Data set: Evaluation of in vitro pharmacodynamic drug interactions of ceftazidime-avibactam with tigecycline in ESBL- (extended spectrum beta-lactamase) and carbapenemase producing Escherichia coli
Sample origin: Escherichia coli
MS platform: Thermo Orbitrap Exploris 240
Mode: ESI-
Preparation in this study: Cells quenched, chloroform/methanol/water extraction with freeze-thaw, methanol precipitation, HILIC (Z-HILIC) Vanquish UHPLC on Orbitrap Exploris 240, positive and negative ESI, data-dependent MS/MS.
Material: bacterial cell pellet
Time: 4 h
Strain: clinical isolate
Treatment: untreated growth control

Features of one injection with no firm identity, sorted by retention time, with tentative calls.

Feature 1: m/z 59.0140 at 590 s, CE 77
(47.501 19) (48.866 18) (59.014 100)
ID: The ion is C2H3O2-. This scan alone may not settle the call.

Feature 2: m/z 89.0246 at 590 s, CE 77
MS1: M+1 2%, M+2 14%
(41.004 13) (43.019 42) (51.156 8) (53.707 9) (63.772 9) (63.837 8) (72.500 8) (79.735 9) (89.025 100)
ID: The ion is C3H5O3-.
Annotated peaks: 89.025: precursor | 43.019: C2H3O- | 41.004: C2HO-

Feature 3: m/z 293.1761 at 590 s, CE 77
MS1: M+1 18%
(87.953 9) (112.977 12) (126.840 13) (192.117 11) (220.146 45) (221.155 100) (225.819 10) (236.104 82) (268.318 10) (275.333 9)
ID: The ion is C17H25O4-. This scan alone may not settle the call.

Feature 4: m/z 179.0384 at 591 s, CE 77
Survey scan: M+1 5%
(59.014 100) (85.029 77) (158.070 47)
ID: Likely formula C6H12O4S ([M-H]-, ion C6H11O4S-).
Annotated peaks: 85.029: C4H5O2- | 59.014: C2H3O2-
Chance of each structure for C6H12O4S [M-H]-: 6-(hydroxymethyl)-2-sulfanyloxane-3,4-diol, OCC1CC(O)C(O)C(S)O1, p=0.08 | CC(O)(C=S)C(O)C(O)CO, p=0.05 | OCC(O)C1OCC(O)C1S, p=0.04 | not listed, p=0.83

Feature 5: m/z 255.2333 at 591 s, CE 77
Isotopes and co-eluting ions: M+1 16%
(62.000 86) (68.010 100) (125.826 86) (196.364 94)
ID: The ion is C16H31O2-. This scan alone may not settle the call. Some main peaks are unassigned, so the spectrum may be mixed.

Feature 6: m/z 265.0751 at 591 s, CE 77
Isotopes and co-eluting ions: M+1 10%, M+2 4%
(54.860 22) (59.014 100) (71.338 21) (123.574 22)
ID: Ion formula probably C10H17O6S-. This scan alone may not settle the call.
Annotated peaks: 59.014: C2H3O2-

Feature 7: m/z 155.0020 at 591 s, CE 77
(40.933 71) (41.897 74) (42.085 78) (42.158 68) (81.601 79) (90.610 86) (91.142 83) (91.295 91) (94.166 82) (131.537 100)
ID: Ion formula probably C3H7O5S-. This scan alone may not settle the call. Some main peaks are unassigned, so the spectrum may be mixed.

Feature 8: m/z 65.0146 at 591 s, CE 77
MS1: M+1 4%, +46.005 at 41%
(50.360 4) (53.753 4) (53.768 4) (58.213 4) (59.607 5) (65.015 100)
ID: The ion is C3HN2-. This scan alone may not settle the call.

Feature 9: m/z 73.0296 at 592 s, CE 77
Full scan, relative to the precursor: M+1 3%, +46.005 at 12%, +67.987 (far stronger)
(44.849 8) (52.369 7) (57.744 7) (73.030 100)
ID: The ion is C3H5O2-. This scan alone may not settle the call.

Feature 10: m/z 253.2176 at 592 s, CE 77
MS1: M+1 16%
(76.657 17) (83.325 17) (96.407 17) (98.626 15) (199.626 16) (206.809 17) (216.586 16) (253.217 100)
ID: The ion is C16H29O2-. This scan alone may not settle the call. Some main peaks are unassigned, so the spectrum may be mixed.

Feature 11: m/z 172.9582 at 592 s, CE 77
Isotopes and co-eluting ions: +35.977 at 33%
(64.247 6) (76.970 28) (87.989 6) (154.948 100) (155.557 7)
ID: The ion is C2H5O5S2-. This scan alone may not settle the call.
Annotated peaks: 154.948: C2H3O4S2- | 76.970: CHO2S-

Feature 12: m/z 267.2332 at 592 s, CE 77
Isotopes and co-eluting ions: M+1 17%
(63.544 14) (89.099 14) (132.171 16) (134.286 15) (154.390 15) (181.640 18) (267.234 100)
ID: Ion formula probably C17H31O2-. This scan alone may not settle the call.

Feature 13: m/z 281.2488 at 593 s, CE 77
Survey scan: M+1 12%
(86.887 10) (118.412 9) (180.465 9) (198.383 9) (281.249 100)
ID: The ion is C18H33O2-. This scan alone may not settle the call.

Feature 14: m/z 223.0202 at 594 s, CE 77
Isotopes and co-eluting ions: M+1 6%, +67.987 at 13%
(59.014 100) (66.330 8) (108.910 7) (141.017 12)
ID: Probably not a sample metabolite as such: salt cluster ion, C6H9O6Na2-. This scan alone may not settle the call.

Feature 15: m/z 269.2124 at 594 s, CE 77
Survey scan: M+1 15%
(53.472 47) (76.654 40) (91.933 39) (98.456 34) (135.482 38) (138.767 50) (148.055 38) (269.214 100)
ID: The ion is C16H29O3-. Possibly formed in the source. Some main peaks are unassigned, so the spectrum may be mixed.

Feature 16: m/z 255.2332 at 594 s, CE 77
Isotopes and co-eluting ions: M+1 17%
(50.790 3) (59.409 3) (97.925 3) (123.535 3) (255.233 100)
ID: The ion is C16H31O2-. This scan alone may not settle the call.

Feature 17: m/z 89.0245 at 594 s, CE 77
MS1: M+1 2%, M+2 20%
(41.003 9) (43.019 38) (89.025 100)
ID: The ion is C3H5O3-.
Annotated peaks: 89.025: precursor | 43.019: C2H3O- | 41.003: C2HO-

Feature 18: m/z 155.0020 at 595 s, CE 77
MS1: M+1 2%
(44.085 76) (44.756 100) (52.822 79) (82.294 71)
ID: Ion formula probably C3H7O5S-. This scan alone may not settle the call.

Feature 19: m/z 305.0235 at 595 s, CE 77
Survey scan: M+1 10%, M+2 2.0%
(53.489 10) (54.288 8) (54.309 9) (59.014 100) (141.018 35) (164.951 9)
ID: Probably not a sample metabolite as such: salt cluster ion, C8H12O8Na3-. This scan alone may not settle the call.
